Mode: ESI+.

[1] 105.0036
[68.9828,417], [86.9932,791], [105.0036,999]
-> Likely magnesium adduct ion: MgCH5O4+. This scan alone may not settle the call. Retention 1.5 min.

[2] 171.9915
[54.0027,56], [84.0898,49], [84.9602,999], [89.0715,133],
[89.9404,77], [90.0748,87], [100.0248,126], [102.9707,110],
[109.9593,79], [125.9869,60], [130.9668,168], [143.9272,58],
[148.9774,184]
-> Likely inorganic or metal-containing ion. Retention 1.5 min.

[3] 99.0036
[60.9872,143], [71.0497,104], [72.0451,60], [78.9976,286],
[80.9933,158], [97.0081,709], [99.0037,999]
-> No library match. No formula scored well. Losses from the precursor: H2O to 80.9933, HF to 78.9976. Retention 1.5 min.

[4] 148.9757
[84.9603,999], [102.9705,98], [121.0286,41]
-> Likely calcium adduct ion: CaC2H5O5+. Retention 1.5 min.

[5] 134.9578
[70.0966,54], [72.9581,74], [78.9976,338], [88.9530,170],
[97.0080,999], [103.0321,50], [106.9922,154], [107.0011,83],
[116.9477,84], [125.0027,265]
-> Likely calcium adduct ion: CaC5H3S+. Retention 1.5 min.

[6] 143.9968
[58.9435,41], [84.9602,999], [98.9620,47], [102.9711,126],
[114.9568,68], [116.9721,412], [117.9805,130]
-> Likely inorganic or metal-containing ion. Retention 1.5 min.

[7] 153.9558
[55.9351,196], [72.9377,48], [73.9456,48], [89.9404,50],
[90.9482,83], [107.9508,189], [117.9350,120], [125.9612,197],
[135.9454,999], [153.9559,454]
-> Likely inorganic or metal-containing ion. Retention 1.6 min.

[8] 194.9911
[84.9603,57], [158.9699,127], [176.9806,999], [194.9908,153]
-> Likely inorganic or metal-containing ion. Retention 1.6 min.

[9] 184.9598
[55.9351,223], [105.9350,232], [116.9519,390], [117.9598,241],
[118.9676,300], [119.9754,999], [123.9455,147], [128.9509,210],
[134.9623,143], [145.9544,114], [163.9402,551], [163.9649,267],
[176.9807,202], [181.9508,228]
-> Likely inorganic or metal-containing ion. Retention 1.6 min.

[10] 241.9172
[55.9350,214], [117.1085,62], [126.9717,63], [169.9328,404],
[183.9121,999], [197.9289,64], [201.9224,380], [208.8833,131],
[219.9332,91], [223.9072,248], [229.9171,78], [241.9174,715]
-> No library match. Ranked ion formulas (unconfirmed): C7H3Cl2KNO2+, score 0.11. Losses from the precursor: H2O to 223.9072. Retention 1.6 min.

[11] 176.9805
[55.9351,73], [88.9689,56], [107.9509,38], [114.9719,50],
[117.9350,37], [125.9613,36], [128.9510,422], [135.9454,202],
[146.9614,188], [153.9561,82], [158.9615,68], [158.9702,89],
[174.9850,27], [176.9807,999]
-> Likely inorganic or metal-containing ion. Retention 1.6 min.

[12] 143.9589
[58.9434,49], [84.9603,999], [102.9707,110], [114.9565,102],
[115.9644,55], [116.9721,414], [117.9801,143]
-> Likely inorganic or metal-containing ion. Retention 1.6 min.

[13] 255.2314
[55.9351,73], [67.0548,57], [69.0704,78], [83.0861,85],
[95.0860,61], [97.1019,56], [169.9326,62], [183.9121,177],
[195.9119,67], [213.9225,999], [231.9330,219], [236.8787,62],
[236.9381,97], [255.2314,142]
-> Ion formula probably C16H31O2+. The call may need more than this one scan. Some main peaks are unassigned, so the spectrum may be mixed. Retention 1.6 min.

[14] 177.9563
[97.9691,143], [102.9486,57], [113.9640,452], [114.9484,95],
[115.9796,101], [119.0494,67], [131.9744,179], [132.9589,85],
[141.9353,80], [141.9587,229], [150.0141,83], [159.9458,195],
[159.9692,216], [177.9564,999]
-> Likely inorganic or metal-containing ion. Retention 1.6 min.

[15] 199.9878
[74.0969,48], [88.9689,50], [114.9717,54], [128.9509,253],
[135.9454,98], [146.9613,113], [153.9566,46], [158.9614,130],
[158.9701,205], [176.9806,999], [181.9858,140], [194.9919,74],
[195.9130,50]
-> Likely inorganic or metal-containing ion. Retention 1.6 min.

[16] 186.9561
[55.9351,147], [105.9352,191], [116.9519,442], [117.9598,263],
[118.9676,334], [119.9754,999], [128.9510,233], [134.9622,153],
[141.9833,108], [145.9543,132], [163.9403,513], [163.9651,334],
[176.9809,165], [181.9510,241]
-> Likely inorganic or metal-containing ion. Retention 1.6 min.

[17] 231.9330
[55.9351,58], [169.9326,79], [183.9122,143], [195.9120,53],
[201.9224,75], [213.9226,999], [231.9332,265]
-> Likely inorganic or metal-containing ion. Retention 1.6 min.

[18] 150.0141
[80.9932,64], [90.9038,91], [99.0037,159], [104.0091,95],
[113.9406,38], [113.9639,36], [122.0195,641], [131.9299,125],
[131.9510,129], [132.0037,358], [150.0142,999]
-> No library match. No formula scored well. Losses from the precursor: H2O to 132.0037, CO to 122.0195, CH2O2 to 104.0091. Retention 1.6 min.

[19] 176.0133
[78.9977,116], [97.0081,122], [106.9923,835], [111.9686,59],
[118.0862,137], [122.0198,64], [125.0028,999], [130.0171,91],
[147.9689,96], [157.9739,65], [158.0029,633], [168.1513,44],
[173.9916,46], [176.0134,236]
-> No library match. No formula scored well. Losses from the precursor: H2O to 158.0029. Retention 1.6 min.

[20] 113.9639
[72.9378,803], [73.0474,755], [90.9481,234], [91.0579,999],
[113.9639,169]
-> Likely iron adduct ion: FeC2H4NO+. This scan alone may not settle the call. Retention 1.6 min.

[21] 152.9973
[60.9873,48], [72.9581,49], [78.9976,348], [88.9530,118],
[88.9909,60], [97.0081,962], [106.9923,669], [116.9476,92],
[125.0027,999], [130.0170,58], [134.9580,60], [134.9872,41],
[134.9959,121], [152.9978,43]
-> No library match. No formula scored well. Losses from the precursor: CO to 125.0027, CH2O2 to 106.9923, C2H2O3 to 78.9976. Retention 1.6 min.

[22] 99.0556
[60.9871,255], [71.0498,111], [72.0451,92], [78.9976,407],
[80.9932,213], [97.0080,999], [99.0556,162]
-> Ion formula probably C4H7N2O+. May be an in-source fragment. Some main peaks are unassigned, so the spectrum may be mixed. Retention 1.6 min.

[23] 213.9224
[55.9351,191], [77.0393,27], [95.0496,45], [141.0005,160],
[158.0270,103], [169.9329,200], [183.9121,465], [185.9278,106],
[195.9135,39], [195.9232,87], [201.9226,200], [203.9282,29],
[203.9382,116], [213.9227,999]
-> Likely inorganic or metal-containing ion. Retention 1.6 min.

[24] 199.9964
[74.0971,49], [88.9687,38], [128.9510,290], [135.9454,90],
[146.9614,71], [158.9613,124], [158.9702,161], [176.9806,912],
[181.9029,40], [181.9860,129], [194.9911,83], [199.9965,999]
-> Likely inorganic or metal-containing ion. Retention 1.6 min.

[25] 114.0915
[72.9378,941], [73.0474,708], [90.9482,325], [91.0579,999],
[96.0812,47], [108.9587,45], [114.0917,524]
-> Ion formula probably C6H12NO+. The call may need more than this one scan. Some main peaks are unassigned, so the spectrum may be mixed. Retention 1.6 min.

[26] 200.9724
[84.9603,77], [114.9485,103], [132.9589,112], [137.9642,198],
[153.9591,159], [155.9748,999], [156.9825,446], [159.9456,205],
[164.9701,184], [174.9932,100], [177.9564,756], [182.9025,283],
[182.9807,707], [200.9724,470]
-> Likely inorganic or metal-containing ion. Retention 1.7 min.

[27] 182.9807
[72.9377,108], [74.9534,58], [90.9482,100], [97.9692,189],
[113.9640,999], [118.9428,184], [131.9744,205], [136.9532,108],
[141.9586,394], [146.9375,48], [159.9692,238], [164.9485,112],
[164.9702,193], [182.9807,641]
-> Likely inorganic or metal-containing ion. Retention 1.7 min.

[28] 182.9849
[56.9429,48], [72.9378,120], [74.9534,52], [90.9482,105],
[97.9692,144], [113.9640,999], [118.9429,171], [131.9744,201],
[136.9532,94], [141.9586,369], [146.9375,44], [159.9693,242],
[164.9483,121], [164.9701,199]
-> Likely inorganic or metal-containing ion. Retention 1.7 min.

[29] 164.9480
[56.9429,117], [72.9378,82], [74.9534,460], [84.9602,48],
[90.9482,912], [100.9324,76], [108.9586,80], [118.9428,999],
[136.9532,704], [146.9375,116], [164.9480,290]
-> Likely inorganic or metal-containing ion. Retention 1.7 min.

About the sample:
MS platform: Q Exactive
Run type: blank
Method: C18 reversed phase UPLC, positive mode, Q Exactive
Study: Massive Cotton pos gutcontent faeces
Accession: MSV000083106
